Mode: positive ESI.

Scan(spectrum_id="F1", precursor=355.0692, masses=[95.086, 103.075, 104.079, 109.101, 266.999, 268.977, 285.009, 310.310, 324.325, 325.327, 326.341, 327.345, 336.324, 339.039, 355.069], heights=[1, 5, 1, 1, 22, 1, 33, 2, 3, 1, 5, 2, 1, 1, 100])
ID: Reads as siloxane background ion. Estimated probability 0.95. Elutes at 34.2 min.

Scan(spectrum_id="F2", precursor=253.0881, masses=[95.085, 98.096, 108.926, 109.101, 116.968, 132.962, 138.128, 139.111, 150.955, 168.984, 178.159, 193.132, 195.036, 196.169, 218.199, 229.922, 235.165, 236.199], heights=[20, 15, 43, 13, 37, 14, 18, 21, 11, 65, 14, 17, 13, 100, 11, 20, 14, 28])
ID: Fragments with one fitting formula: 109.101 C8H13+, 95.085 C7H11+. No confident formula. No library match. Elutes at 35.8 min.

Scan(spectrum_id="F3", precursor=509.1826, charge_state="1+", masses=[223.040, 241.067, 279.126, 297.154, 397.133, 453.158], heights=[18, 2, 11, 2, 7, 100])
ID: Formula candidates: C26H29N4O5S+ (100% of fragment height). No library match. Elutes at 36.9 min.

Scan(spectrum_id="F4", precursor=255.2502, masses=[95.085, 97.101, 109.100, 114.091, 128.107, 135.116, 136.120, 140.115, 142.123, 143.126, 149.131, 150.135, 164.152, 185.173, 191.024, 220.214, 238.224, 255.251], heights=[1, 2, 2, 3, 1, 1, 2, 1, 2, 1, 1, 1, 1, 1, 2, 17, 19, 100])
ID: Best ion formula, uncertain: C16H32NO+. What was isolated is the M+1 isotope of that ion. Elutes at 34.6 min.

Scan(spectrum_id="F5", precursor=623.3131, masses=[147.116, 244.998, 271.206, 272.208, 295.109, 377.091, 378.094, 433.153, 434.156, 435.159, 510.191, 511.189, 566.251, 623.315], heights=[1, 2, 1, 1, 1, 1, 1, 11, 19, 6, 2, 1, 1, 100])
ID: Best ion formula, uncertain: C33H51O7P2+. What was isolated is the M+2 isotope of that ion. Elutes at 38.1 min.

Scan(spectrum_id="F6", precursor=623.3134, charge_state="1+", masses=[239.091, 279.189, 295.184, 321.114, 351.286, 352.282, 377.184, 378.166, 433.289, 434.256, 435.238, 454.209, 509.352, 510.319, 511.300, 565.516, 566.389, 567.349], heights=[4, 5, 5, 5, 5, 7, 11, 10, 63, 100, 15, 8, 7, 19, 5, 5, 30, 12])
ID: Best ion formula, uncertain: C33H51O7P2+. What was isolated is the M+2 isotope of that ion. Elutes at 36.9 min.

Scan(spectrum_id="F7", precursor=437.3969, charge_state="1+", masses=[97.044, 111.099, 125.001, 227.177, 239.132, 241.153, 253.156, 255.176, 267.290, 269.192, 281.193, 283.233, 295.201, 329.328, 347.335, 365.304, 383.309, 419.427], heights=[2, 3, 2, 2, 2, 2, 2, 2, 2, 2, 2, 2, 2, 4, 36, 100, 21, 4], ion=["", "", "", "", "", "", "", "", "", "", "", "", "", "", "", "C23H41O3+ (loss of C5H12)", "", ""])
ID: Best ion formula, uncertain: C28H53O3+. A better scan would help confirm this. Estimated probability 0.71. Elutes at 36.2 min.

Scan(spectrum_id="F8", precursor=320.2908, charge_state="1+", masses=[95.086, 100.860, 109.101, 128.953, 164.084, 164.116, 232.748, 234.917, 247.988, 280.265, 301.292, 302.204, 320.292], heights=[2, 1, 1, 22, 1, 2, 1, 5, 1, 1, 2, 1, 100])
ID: Best ion formula, uncertain: C19H39NNaO+. Another ion of the same compound would help confirm this. Elutes at 34.8 min.

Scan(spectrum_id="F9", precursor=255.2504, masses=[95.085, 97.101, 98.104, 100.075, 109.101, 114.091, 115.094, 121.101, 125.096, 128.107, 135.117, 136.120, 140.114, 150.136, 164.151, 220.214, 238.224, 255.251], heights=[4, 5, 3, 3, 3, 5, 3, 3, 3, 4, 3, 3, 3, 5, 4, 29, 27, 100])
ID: The ion is C16H32NO+. What was isolated is the M+1 isotope of that ion. Elutes at 36.5 min.

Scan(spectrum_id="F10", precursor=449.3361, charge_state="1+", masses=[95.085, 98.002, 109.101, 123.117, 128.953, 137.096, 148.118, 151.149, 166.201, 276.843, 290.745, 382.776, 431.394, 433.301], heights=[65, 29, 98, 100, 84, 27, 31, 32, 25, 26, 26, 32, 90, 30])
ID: Fragments with one fitting formula: 137.096 C9H13O+, 123.117 C9H15+, 109.101 C8H13+, 95.085 C7H11+. No confident formula. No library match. Elutes at 33.9 min.

Scan(spectrum_id="F11", precursor=565.2443, charge_state="1+", masses=[128.953, 159.080, 193.041, 213.164, 215.143, 223.052, 241.062, 243.174, 271.205, 279.114, 297.125, 335.177, 377.091, 397.059, 453.122, 493.386, 509.184, 565.246], heights=[7, 11, 6, 8, 32, 66, 6, 8, 43, 61, 9, 26, 9, 12, 60, 9, 100, 32], ion=["", "C11H11O+", "", "C16H21+", "C15H19O+", "C11H12O3P+", "C11H14O4P+", "C17H23O+", "C19H27O+", "C15H20O3P+", "C15H22O4P+", "C19H28O3P+", "C15H23O7P2+", "C17H19O7P2+", "C21H27O7P2+", "", "C25H35O7P2+ (loss of C4H8)", "C29H43O7P2+ (precursor)"])
ID: Best ion formula, uncertain: C29H43O7P2+. Estimated probability 0.58. Elutes at 38.0 min.

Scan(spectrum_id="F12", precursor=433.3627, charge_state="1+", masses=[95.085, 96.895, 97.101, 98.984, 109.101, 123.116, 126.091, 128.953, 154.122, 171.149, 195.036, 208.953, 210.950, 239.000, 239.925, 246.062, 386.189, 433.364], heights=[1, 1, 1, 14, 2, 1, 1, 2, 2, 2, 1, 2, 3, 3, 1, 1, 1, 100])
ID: Fragments with one fitting formula: 171.149 C9H19N2O+, 154.122 C9H16NO+, 123.116 C9H15+, 109.101 C8H13+, 97.101 C7H13+. No confident formula. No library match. Elutes at 36.0 min.

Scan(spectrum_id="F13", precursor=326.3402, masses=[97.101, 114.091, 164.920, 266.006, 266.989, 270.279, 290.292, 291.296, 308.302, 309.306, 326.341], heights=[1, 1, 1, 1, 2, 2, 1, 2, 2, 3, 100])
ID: Precursor loses C4H8 to 270.279. Fragments with one fitting formula: 114.091 C6H12NO+, 97.101 C7H13+. No confident formula. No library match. Elutes at 34.4 min.

Scan(spectrum_id="F14", precursor=419.3137, charge_state="1+", masses=[95.085, 97.100, 109.100, 123.116, 128.953, 147.117, 149.023, 167.034, 239.971, 306.132, 307.135, 328.927, 360.655, 362.197, 363.199, 402.369], heights=[10, 3, 7, 5, 12, 3, 100, 3, 3, 12, 21, 3, 3, 10, 41, 4], ion=["C7H11+", "", "C8H13+", "C9H15+", "", "", "C8H5O3+", "", "", "", "", "", "", "", "", ""])
ID: Ion C26H43O4+, likely [M+H]+ of C26H42O4; structure open. Likely class: Benzene and substituted derivatives. Estimated probability 0.82. Elutes at 36.8 min.
Chance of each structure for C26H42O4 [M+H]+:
- 2-(16-methylheptadecoxycarbonyl)benzoic acid, CC(C)CCCCCCCCCCCCCCCOC(=O)c1ccccc1C(=O)O (0.06)
- Diisononyl phthalate, CC(C)CCCCCCOC(=O)c1ccccc1C(=O)OCCCCCCC(C)C (0.04)
- 2-octadecoxycarbonylbenzoic acid, CCCCCCCCCCCCCCCCCCOC(=O)c1ccccc1C(=O)O (0.03)
- something else (0.87)

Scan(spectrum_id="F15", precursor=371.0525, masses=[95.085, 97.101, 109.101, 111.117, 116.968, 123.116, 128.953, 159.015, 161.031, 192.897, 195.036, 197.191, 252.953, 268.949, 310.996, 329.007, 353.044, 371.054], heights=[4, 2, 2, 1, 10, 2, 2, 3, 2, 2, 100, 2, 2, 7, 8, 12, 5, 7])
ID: Reads as metal adduct ion. A better scan would help confirm this. Estimated probability 0.76. Elutes at 34.8 min.

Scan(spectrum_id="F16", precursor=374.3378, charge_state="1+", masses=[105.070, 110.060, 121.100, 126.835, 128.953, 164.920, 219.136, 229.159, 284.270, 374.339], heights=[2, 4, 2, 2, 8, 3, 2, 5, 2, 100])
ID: Fragments with one fitting formula: 121.100 C9H13+, 110.060 C6H8NO+, 105.070 C8H9+. No confident formula. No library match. Elutes at 34.8 min.

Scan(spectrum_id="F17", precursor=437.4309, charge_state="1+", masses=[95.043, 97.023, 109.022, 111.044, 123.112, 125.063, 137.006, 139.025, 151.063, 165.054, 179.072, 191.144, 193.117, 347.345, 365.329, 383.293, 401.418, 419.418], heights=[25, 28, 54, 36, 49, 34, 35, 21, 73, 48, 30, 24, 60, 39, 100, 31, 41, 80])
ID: The ion is C29H57O2+. A better scan would help confirm this. Some main peaks are unassigned, so the spectrum may be mixed. Elutes at 38.1 min.

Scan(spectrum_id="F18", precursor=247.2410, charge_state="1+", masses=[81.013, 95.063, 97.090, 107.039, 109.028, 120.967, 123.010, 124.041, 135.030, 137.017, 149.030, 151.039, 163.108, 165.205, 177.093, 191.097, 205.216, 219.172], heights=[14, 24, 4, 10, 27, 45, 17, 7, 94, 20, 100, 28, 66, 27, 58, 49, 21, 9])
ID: The ion is C18H31+. A better scan would help confirm this. Some main peaks are unassigned, so the spectrum may be mixed. Elutes at 34.1 min.

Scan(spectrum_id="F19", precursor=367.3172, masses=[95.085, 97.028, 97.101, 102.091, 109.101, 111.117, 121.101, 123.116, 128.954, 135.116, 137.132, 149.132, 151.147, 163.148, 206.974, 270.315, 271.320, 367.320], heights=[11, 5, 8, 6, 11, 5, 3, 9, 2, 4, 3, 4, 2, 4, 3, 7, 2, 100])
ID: Fragments with one fitting formula: 163.148 C12H19+, 149.132 C11H17+, 137.132 C10H17+, 123.116 C9H15+, 121.101 C9H13+, 111.117 C8H15+, 109.101 C8H13+, 102.091 C5H12NO+, 97.101 C7H13+, 95.085 C7H11+. No confident formula. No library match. Elutes at 36.4 min.

Scan(spectrum_id="F20", precursor=405.2981, charge_state="1+", masses=[95.085, 97.101, 107.085, 109.100, 121.101, 123.116, 128.953, 133.100, 137.096, 147.114, 149.023, 149.095, 149.132, 151.148, 153.091, 157.887, 163.149, 180.071], heights=[6, 3, 4, 6, 4, 8, 11, 3, 2, 2, 100, 2, 3, 2, 2, 2, 3, 2], ion=["C7H11+", "", "", "C8H13+", "C9H13+", "C9H15+", "", "", "", "", "C8H5O3+", "", "", "", "", "", "", ""])
ID: Best ion formula, uncertain: C25H41O4+. Estimated probability 0.69. Elutes at 35.5 min.

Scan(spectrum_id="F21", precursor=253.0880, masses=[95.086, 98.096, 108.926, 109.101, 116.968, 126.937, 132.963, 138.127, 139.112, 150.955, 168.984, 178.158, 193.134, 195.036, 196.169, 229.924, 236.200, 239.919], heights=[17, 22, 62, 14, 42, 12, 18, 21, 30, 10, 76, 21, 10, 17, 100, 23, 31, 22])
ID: Fragments with one fitting formula: 139.112 C9H15O+, 109.101 C8H13+, 95.086 C7H11+. No confident formula. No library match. Elutes at 34.2 min.

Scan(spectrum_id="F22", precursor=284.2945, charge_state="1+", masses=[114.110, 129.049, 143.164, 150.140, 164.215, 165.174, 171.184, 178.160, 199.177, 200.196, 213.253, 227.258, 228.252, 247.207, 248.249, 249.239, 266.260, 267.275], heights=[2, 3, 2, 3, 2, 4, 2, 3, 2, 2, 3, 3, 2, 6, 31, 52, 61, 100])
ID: Best ion formula, uncertain: C18H38NO+. A better scan would help confirm this. Some main peaks are unassigned, so the spectrum may be mixed. Elutes at 35.5 min.

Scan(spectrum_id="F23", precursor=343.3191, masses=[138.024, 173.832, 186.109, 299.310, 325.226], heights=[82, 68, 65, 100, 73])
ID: Best ion formula, uncertain: C21H43O3+. Elutes at 35.9 min.

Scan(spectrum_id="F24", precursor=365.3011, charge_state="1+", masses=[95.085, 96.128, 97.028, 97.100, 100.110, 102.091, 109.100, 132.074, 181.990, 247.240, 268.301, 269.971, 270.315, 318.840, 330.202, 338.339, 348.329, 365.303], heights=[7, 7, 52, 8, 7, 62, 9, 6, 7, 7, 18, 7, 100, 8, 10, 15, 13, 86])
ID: Best ion formula, uncertain: C21H42NaO3+. Another ion of the same compound would help confirm this. Elutes at 36.4 min.

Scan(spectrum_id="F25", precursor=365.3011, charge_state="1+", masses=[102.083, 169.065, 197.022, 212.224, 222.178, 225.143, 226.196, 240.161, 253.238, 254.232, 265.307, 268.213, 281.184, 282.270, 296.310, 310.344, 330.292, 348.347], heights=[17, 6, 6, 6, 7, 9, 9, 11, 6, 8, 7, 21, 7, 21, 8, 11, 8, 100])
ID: Best ion formula, uncertain: C21H42NaO3+. Another ion of the same compound would help confirm this. Some main peaks are unassigned, so the spectrum may be mixed. Elutes at 36.4 min.

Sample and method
Source: Homo sapiens
Instrument: LTQ Orbitrap Velos
Material: Calu-3 2B4 cells
Method: lipidomics, positive mode
Time: 18 hours
Treatment: MERS-CoV delta35 mutant infection
Data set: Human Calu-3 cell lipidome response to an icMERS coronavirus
